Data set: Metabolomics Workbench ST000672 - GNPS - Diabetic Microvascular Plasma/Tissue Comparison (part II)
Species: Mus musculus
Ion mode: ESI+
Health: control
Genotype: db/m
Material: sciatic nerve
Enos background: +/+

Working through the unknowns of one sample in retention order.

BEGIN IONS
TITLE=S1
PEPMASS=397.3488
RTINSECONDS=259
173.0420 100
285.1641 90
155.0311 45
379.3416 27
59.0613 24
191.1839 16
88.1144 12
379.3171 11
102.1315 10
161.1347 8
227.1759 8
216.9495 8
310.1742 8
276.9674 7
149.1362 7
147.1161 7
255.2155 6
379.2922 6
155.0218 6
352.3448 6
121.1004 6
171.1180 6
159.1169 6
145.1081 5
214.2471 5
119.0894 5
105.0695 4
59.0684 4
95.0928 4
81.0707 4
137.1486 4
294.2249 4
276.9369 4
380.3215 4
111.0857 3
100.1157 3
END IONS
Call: Low-mass fragments fit 159.1169 C12H15+, 147.1161 C11H15+, 145.1081 C5H13N4O+, 121.1004 C9H13+, 59.0613 C2H7N2+.

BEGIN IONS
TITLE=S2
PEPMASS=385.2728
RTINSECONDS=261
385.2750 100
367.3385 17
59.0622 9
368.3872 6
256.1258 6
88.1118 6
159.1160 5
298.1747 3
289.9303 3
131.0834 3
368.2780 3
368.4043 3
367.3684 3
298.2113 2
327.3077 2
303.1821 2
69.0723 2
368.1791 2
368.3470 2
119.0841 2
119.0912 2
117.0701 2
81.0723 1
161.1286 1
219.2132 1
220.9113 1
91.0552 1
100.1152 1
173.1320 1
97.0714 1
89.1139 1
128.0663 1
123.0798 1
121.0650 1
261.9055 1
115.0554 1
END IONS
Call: Low-mass fragments fit 173.1320 C13H17+, 159.1160 C12H15+, 121.0650 C8H9O+, 117.0701 C9H9+, 91.0552 C7H7+, 88.1118 C5H14N+.

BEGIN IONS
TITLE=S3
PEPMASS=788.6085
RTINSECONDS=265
788.6160 100 C44H87NO8P+ (precursor)
603.5347 17 C39H71O4+
184.0722 12 C5H15NO4P+
397.2938 2 C23H41O5+
398.2995 2
337.2744 2 C21H37O3+
360.3225 2
352.2851 2 C21H38NO3+
726.3979 1
513.3362 1
770.5286 1
313.2284 1
339.2904 1
398.2333 1
451.3675 1
771.5234 1
END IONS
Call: A weak lead: PC 36:1, C44H86NO8P, [M+H]+.

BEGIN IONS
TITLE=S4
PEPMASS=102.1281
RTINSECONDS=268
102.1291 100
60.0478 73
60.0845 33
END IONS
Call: Tentative composition C6H16N+.

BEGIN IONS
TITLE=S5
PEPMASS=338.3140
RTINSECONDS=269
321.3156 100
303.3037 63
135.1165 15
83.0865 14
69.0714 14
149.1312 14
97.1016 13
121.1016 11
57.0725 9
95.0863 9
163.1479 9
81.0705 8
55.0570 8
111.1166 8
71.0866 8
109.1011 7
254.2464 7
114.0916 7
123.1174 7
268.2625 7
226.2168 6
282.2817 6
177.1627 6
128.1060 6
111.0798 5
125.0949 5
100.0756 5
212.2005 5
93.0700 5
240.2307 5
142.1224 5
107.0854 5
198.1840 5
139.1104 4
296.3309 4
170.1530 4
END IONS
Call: Low-mass fragments fit 135.1165 C10H15+, 123.1174 C9H15+, 121.1016 C9H13+, 114.0916 C6H12NO+, 111.1166 C8H15+, 109.1011 C8H13+, 97.1016 C7H13+, 95.0863 C7H11+, 93.0700 C7H9+, 83.0865 C6H11+, 81.0705 C6H9+.

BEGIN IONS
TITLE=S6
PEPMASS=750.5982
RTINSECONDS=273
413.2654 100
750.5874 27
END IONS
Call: Candidate ion formulas, none certain: C41H85NO8P+ (score 0.66, explains 94%). If right, neutral C41H84NO8P, [M+H]+.

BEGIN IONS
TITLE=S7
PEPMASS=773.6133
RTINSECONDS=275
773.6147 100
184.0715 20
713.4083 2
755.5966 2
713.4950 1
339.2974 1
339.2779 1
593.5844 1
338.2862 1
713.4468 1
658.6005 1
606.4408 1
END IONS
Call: Tentative composition C43H86N2O7P+. This scan alone may not settle the call.

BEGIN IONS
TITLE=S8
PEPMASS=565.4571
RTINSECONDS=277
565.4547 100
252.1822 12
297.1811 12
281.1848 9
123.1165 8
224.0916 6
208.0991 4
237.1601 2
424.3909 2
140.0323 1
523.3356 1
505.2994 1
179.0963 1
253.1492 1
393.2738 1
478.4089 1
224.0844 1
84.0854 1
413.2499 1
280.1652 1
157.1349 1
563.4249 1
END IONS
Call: Low-mass fragments fit 123.1165 C9H15+. Candidate ion formulas, none certain: C33H61N2O5+ (score 0.19, explains 71%).

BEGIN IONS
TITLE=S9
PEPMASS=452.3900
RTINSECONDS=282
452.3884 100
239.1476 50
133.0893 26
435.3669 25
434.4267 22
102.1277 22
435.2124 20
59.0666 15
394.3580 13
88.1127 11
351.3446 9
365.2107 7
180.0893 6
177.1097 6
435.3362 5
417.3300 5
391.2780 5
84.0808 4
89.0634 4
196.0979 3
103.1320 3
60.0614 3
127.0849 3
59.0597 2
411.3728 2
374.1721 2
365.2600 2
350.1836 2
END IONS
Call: Tentative composition C31H50NO+. This ion alone may not settle the call.

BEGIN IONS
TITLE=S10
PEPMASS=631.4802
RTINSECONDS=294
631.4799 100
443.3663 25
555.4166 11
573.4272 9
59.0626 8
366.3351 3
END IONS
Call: Candidate ion formulas, none certain: C34H68N2O6P+ (score 0.22, explains 78%).

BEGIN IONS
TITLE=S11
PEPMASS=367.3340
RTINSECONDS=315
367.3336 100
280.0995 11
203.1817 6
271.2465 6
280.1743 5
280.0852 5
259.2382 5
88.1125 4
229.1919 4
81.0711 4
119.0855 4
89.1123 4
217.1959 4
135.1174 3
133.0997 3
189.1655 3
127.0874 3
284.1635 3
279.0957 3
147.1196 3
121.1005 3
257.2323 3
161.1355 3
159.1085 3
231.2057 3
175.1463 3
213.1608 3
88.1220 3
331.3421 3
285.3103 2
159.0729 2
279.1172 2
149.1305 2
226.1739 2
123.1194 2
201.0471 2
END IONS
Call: Tentative composition C27H43+. This scan alone may not settle the call.

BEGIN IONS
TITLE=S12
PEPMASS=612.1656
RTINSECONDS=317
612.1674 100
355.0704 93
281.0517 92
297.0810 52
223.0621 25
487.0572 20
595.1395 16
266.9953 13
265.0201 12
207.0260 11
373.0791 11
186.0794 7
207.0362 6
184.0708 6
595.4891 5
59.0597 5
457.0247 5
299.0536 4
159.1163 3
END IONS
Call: Losses from the precursor: NH3 to 595.1395. Low-mass fragments fit 59.0597 C2H7N2+.

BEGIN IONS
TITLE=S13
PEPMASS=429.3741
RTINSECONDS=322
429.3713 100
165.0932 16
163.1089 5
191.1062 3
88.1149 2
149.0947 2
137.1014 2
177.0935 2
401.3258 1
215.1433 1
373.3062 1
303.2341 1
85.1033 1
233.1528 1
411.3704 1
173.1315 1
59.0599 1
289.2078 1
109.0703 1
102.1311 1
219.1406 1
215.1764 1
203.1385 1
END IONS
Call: Composition C29H49O2+; not identified further. This scan alone may not settle the call.

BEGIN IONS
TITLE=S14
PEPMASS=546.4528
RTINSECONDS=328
546.4459 100 C34H60NO4+ (precursor)
100.1125 67 C6H14N+
473.4159 23
407.3647 10
544.7393 9
83.0855 9 C6H11+
529.3748 6
88.1181 4
124.1193 4
123.1153 4
529.2611 3
END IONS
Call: Tentative composition C34H60NO4+. This scan alone may not settle the call.

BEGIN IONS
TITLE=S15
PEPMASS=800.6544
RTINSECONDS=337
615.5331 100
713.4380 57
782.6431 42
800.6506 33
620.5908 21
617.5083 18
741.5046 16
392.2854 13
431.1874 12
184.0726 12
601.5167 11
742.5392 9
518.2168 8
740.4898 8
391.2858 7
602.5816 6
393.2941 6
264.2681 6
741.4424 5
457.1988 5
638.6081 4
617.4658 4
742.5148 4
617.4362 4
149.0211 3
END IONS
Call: Losses from the precursor: H2O to 782.6431, C6H12O6 to 620.5908.

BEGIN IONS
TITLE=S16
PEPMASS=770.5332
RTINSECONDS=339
770.5380 100 C42H77NO9P+ (precursor)
339.2886 28 C21H39O3+
599.5017 6 C39H67O4+
585.5216 4 C39H69O3+
184.0723 4 C5H15NO4P+
334.2750 4 C21H36NO2+
337.2722 3 C21H37O3+
752.5953 3
506.2908 3 C24H45NO8P+
627.5238 2
432.2525 2 C21H39NO6P+
629.4827 2
590.5408 1
752.5629 1
385.2732 1
753.5334 1
752.5313 1
627.5038 1
262.0439 1
313.2787 1
386.2442 1
571.4759 1
END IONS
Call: A weak lead: PS O-36:4, C42H76NO9P, [M+H]+.
